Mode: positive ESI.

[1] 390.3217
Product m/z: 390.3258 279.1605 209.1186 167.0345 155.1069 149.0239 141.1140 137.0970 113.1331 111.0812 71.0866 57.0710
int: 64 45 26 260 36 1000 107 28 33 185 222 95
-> By mass alone: 141.1140 C6H13N4+, 111.0812 C7H11O+. Retention time: 1.9 min.

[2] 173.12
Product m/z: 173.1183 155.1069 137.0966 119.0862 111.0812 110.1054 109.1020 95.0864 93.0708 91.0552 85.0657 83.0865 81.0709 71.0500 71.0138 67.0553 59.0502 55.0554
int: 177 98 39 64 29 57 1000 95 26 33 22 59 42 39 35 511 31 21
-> By mass alone: 119.0862 C9H11+, 109.1020 C8H13+, 95.0864 C7H11+. Retention time: 1.9 min.

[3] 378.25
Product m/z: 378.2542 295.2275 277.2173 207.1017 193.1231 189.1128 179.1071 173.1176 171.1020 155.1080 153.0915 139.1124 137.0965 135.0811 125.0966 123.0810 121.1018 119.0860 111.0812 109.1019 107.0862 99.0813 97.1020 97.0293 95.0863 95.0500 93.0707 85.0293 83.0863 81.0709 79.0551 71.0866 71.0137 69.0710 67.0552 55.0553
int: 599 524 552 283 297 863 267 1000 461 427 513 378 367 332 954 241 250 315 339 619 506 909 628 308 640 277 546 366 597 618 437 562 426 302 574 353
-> By mass alone: 173.1176 C9H17O3+, 171.1020 C9H15O3+, 139.1124 C9H15O+, 137.0965 C9H13O+, 135.0811 C9H11O+, 125.0966 C8H13O+, 123.0810 C8H11O+, 121.1018 C9H13+, 119.0860 C9H11+, 111.0812 C7H11O+, 109.1019 C8H13+, 107.0862 C8H11+, 99.0813 C6H11O+, 97.1020 C7H13+, 97.0293 C5H5O2+, 95.0863 C7H11+, 95.0500 C6H7O+, 93.0707 C7H9+, 85.0293 C4H5O2+, 83.0863 C6H11+, 79.0551 C6H7+. Retention time: 1.9 min.

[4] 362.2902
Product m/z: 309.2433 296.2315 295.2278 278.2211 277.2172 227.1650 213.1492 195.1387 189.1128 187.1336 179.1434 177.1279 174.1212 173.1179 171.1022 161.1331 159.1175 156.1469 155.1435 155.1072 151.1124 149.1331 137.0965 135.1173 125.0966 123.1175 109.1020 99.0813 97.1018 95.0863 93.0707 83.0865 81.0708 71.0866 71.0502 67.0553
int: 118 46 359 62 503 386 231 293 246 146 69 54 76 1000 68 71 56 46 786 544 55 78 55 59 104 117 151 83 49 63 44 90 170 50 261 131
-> By mass alone: 173.1179 C9H17O3+, 161.1331 C12H17+, 159.1175 C12H15+, 155.1435 C10H19O+, 155.1072 C9H15O2+, 151.1124 C10H15O+, 149.1331 C11H17+, 137.0965 C9H13O+, 135.1173 C10H15+, 125.0966 C8H13O+, 123.1175 C9H15+, 109.1020 C8H13+, 99.0813 C6H11O+, 95.0863 C7H11+. Retention time: 1.9 min.

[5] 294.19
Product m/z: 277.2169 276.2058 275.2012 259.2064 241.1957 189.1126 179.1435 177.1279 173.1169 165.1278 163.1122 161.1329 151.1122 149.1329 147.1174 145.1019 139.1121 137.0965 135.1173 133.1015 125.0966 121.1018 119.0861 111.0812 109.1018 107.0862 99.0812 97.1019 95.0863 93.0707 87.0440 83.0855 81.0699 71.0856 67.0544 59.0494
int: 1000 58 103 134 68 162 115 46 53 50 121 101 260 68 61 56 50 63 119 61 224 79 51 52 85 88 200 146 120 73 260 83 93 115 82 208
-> By mass alone: 163.1122 C11H15O+, 161.1329 C12H17+, 151.1122 C10H15O+, 149.1329 C11H17+, 147.1174 C11H15+, 145.1019 C11H13+, 137.0965 C9H13O+, 135.1173 C10H15+, 133.1015 C10H13+, 125.0966 C8H13O+, 121.1018 C9H13+, 119.0861 C9H11+, 111.0812 C7H11O+, 109.1018 C8H13+, 107.0862 C8H11+, 99.0812 C6H11O+, 97.1019 C7H13+, 95.0863 C7H11+, 93.0707 C7H9+, 87.0440 C4H7O2+, 83.0855 C6H11+, 81.0699 C6H9+, 71.0856 C5H11+, 67.0544 C5H7+, 59.0494 C3H7O+. Retention time: 1.9 min.

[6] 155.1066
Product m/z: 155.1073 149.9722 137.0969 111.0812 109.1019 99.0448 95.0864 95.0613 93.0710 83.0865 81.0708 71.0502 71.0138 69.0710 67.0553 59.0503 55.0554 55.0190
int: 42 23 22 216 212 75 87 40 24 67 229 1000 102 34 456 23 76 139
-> By mass alone: 111.0812 C7H11O+, 109.1019 C8H13+, 99.0448 C5H7O2+, 95.0864 C7H11+, 83.0865 C6H11+. Retention time: 1.9 min.

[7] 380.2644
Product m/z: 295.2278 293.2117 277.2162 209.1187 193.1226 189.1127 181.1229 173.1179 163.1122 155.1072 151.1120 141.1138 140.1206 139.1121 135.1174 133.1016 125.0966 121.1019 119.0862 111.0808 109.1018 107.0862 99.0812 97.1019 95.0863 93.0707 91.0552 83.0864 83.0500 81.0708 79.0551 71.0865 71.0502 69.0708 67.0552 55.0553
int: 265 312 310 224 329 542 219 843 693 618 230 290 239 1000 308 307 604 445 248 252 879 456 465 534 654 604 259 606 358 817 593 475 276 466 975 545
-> By mass alone: 173.1179 C9H17O3+, 163.1122 C11H15O+, 155.1072 C9H15O2+, 151.1120 C10H15O+, 141.1138 C6H13N4+, 139.1121 C9H15O+, 135.1174 C10H15+, 133.1016 C10H13+, 125.0966 C8H13O+, 121.1019 C9H13+, 119.0862 C9H11+, 111.0808 C7H11O+, 109.1018 C8H13+, 107.0862 C8H11+, 99.0812 C6H11O+, 97.1019 C7H13+, 95.0863 C7H11+, 93.0707 C7H9+, 91.0552 C7H7+, 83.0864 C6H11+, 83.0500 C5H7O+, 81.0708 C6H9+, 79.0551 C6H7+. Often a marker: 91.0552 (benzyl or tropylium); isomers are possible. Retention time: 1.9 min.

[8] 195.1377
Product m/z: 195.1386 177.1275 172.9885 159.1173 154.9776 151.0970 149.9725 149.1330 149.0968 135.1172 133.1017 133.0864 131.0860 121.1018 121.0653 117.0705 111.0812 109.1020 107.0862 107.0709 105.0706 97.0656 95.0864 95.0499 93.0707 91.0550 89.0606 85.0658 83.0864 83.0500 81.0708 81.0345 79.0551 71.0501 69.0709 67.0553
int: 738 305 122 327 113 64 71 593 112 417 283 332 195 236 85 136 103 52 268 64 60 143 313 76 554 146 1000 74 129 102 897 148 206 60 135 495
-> By mass alone: 149.1330 C11H17+, 149.0968 C10H13O+, 135.1172 C10H15+, 133.1017 C10H13+, 121.1018 C9H13+, 121.0653 C8H9O+, 111.0812 C7H11O+, 109.1020 C8H13+, 107.0862 C8H11+, 105.0706 C8H9+, 97.0656 C6H9O+, 95.0864 C7H11+, 95.0499 C6H7O+, 93.0707 C7H9+, 91.0550 C7H7+, 89.0606 C4H9O2+, 83.0864 C6H11+, 83.0500 C5H7O+, 81.0708 C6H9+, 79.0551 C6H7+. Often a marker: 89.0606 (polyethylene glycol unit); isomers are possible. Retention time: 1.9 min.

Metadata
MS platform: Q Exactive
Preparation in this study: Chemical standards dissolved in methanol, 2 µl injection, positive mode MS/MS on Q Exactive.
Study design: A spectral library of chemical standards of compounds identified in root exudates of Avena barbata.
This injection: method: positive mode MS/MS, Q Exactive, 2 µl injection; run type: standard; material: chemical standards of root exudate compounds; extract: methanol
Dataset: Library of exudate compounds
